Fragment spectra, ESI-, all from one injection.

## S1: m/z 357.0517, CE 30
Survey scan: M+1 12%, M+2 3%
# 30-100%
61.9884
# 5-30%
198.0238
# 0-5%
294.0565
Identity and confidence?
Best ion formula, uncertain: C12H13N4O7S-. (p = 0.58). tR 8.5 min.

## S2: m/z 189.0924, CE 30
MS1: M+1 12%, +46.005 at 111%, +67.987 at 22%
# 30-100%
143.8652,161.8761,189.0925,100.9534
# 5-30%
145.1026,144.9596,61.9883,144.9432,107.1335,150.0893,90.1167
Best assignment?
Best ion formula, uncertain: C12H13O2-. Some main peaks are unassigned, so the spectrum may be mixed. tR 9.8 min.

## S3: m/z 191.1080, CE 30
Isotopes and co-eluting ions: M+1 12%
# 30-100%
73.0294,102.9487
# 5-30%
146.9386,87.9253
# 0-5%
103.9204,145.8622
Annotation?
Best ion formula, uncertain: C12H15O2-. The call may need more than this one scan. (p = 0.57). tR 9.8 min.
Assigned peaks: m/z 73.0294 C3H5O2-

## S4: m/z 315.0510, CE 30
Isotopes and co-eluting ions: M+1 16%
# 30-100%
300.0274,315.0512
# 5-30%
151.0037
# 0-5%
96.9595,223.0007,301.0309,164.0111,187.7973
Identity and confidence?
[M-H]- of C16H12O7; probably Isorhamnetin, COc1cc(-c2oc3cc(O)cc(O)c3c(=O)c2O)ccc1O or a near isomer. Class: Flavonoids. (p = 0.78). tR 11.2 min.
Structure candidates for C16H12O7 [M-H]-, most likely first: 0.35 Isorhamnetin, COc1cc(-c2oc3cc(O)cc(O)c3c(=O)c2O)ccc1O; 0.14 Tamarixetin, COc1ccc(-c2oc3cc(O)cc(O)c3c(=O)c2O)cc1O; 0.03 3-O-methylquercetin, COc1c(-c2ccc(O)c(O)c2)oc2cc(O)cc(O)c2c1=O; 0.48 other
Assigned peaks: m/z 300.0274 C15H8O7-•; m/z 315.0512 precursor

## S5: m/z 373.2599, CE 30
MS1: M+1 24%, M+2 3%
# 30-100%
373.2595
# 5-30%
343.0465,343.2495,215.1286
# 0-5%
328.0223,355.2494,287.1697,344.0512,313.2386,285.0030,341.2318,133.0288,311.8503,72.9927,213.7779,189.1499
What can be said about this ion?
Losses from the precursor: H2O to 355.2494, CH2O to 343.2495, C2H4O2 to 313.2386. tR 10.5 min.

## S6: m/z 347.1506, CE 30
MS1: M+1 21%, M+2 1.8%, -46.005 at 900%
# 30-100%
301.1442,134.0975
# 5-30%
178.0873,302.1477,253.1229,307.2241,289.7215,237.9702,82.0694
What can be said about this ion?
Best ion formula, uncertain: C19H23O6-. (p = 0.90). tR 9.2 min.
Assigned peaks: m/z 253.1229 C17H17O2- loss of C2H6O4; m/z 301.1442 C18H21O4- loss of CH2O2

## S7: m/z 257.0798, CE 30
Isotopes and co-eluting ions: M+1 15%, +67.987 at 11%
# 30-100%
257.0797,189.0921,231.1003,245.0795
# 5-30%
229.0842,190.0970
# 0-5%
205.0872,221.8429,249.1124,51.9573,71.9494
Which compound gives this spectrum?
Best ion formula, uncertain: C13H14NaO4-. Another ion of the same compound would help confirm this. (p = 0.61). tR 9.8 min.
Assigned peaks: m/z 189.0921 C12H13O2- loss of CHNaO2; m/z 205.0872 C12H13O3- loss of CHNaO; m/z 229.0842 C12H14NaO3- loss of CO; m/z 257.0797 precursor

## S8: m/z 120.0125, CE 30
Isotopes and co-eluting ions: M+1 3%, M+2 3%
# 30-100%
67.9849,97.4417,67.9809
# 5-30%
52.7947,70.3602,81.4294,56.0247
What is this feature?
Composition C3H6NO2S-; not identified further. Some main peaks are unassigned, so the spectrum may be mixed. tR 9.9 min.

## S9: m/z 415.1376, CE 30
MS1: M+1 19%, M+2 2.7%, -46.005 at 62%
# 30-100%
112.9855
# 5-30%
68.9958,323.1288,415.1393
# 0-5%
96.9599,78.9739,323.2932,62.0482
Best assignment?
Best ion formula, uncertain: C20H24NaO8-. Another ion of the same compound would help confirm this. (p = 0.79). tR 9.3 min.
Assigned peaks: m/z 68.9958 CH2NaO2-; m/z 112.9855 C2H2NaO4-; m/z 323.1288 C20H19O4- loss of H5NaO4; m/z 415.1393 precursor

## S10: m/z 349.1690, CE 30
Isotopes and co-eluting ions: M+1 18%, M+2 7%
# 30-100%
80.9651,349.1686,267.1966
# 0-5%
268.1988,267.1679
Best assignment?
Best ion formula, uncertain: C16H29O6S-. Another ion of the same compound would help confirm this. (p = 0.61). tR 10.1 min.
Assigned peaks: m/z 80.9651 HO3S-; m/z 267.1966 C16H27O3- loss of H2O3S; m/z 349.1686 precursor

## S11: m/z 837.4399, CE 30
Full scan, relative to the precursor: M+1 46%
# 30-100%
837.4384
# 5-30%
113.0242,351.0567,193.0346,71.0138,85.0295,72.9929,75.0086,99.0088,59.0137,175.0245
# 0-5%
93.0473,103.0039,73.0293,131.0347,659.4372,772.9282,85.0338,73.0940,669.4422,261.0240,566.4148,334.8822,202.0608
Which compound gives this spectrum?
Unknown. tR 10.7 min.

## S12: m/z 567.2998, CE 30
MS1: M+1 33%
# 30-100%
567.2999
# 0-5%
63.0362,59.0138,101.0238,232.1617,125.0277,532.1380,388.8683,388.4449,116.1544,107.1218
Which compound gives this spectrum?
No confident match or formula. tR 10.1 min.

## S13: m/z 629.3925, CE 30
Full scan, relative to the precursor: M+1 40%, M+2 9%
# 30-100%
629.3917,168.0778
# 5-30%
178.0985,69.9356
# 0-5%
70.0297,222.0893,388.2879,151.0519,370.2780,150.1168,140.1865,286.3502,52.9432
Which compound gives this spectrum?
Not annotated. tR 10.1 min.

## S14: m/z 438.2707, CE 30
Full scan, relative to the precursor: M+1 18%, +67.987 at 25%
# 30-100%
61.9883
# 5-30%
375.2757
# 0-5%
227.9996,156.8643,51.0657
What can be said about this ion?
Candidate ion formulas, none certain: C20H40NO9-, score 0.88. tR 10.2 min.

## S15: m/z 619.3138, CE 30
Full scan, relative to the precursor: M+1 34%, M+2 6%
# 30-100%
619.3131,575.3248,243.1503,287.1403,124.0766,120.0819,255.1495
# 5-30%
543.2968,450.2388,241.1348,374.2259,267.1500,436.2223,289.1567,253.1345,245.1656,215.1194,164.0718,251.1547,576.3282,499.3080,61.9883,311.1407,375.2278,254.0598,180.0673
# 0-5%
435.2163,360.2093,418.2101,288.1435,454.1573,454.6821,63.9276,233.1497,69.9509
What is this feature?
Losses from the precursor: CO2 to 575.3248. Candidate ion formulas, none certain: C34H43N4O7-, score 0.14. tR 9.9 min.

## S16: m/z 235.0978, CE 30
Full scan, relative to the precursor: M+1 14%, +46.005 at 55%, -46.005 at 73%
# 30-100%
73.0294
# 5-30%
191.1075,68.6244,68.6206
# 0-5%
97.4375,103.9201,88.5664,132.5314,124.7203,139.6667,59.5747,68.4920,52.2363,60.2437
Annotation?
Composition C13H15O4-; not identified further. (p = 1.00). tR 9.8 min.
Assigned peaks: m/z 73.0294 C3H5O2-; m/z 191.1075 C12H15O2- loss of CO2

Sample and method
Instrument: Thermo Scientific Q Exactive Plus
